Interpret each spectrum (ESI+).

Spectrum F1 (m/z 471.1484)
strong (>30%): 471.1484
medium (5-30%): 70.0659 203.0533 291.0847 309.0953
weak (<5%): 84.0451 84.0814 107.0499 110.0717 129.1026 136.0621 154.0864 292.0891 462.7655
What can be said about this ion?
Mass differences fit C6H10O5 to 309.0953, C6H12O6 to 291.0847. Low-mass fragments fit 129.1026 C6H13N2O+, 110.0717 C5H8N3+, 107.0499 C7H7O+, 84.0814 C5H10N+, 84.0451 C4H6NO+, 70.0659 C4H8N+. Commonly read as 110.0717 (histidine immonium), 70.0659 (proline immonium), though other structures fit. No confident formula. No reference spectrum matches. Elutes at 4.3 min.

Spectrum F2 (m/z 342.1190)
strong (>30%): 70.0660 [C4H8N+] 85.0292 [C4H5O2+] 121.0654 [C8H9O+] 163.0607 [C6H11O5+] 182.0818 [C9H12NO3+] 184.0976 [C9H14NO3+] 226.1079 [C11H16NO4+] 324.1449 342.1192 [precursor]
medium (5-30%): 127.0396 [C6H7O3+] 138.0918 [C8H12NO+] 145.0498 [C6H9O4+] 154.0866 [C8H12NO2+] 181.0501 [C9H9O4+]
Which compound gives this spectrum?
Likely formula C15H19NO8 ([M+H]+, ion C15H20NO8+). Elutes at 4.3 min.

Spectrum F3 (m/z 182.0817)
strong (>30%): 136.0761 [C8H10NO+] 137.0603 [C8H9O2+] 165.1028 182.0817 [precursor]
medium (5-30%): 109.0655 [C7H9O+] 123.0922 135.0920 137.0796 138.0637 139.0871 147.0921 154.0867 [C8H12NO2+] 164.0709 [C9H10NO2+] 165.0554 [C9H9O3+]
Which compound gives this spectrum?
Likely formula C9H11NO3 ([M+H]+, ion C9H12NO3+). Elutes at 4.3 min.

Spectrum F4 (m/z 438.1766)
strong (>30%): 107.0498 [C7H7O+] 108.0814 [C7H10N+] 152.0711 [C8H10NO2+] 332.1349 438.1778 [precursor]
medium (5-30%): 108.0530 136.0762 [C8H10NO+] 170.0817 [C8H12NO3+] 314.1243 [C14H20NO7+] 333.1383
weak (<5%): 109.0847 124.0763 134.0604 153.0745
Annotation?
Ion formula probably C21H28NO9+. Elutes at 4.3 min.

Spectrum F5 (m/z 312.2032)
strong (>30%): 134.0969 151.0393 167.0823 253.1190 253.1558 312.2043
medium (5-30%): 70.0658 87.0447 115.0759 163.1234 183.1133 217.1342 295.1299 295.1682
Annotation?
Low-mass fragments fit 167.0823 C8H11N2O2+, 163.1234 C10H15N2+, 134.0969 C9H12N+, 87.0447 C4H7O2+, 70.0658 C4H8N+. Commonly read as 70.0658 (proline immonium), though other structures fit. No confident formula. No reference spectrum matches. Elutes at 4.3 min.

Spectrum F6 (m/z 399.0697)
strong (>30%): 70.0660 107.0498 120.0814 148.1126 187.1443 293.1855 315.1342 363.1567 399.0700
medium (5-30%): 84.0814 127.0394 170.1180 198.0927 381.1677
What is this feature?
Low-mass fragments fit 148.1126 C10H14N+, 127.0394 C6H7O3+, 120.0814 C8H10N+, 107.0498 C7H7O+, 84.0814 C5H10N+, 70.0660 C4H8N+. Commonly read as 120.0814 (phenylalanine immonium), 84.0814 (lysine or pipecolate immonium), 70.0660 (proline immonium), though other structures fit. No confident formula. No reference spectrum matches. Elutes at 4.3 min.

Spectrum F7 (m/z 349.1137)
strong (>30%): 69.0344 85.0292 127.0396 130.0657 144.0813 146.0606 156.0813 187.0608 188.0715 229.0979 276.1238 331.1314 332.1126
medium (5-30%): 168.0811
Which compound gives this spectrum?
Likely calcium adduct ion: CaC9H24N3O7Na+. Elutes at 4.3 min.

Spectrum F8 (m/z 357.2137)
strong (>30%): 70.0660 [C4H8N+] 112.0874 [C5H10N3+] 357.2141 [precursor]
medium (5-30%): 84.0815 [C5H10N+] 86.0972 [C5H12N+] 107.0496 [C7H7O+] 136.1122 [C9H14N+] 137.0603 [C8H9O2+] 209.1766 [C11H21N4+] 213.1242 [C10H17N2O3+] 245.1139 [C10H17N2O5+] 298.1648 [C13H22N4O4+•] 339.2021
weak (<5%): 72.0817 [C4H10N+]
Best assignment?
Ion formula probably C16H29N4O5+. The call may need more than this one scan. Elutes at 4.3 min.
Possible structures for C16H28N4O5 [M+H]+ (probability): CC(=O)NC(C)C(=O)NC(CCCCN)C(=O)N1CCCC1C(=O)O (in silico): 0.10 | other: 0.90

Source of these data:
Source: Cyrtopodium glutiniferum
Acquired on: Q Exactive Plus
Preparation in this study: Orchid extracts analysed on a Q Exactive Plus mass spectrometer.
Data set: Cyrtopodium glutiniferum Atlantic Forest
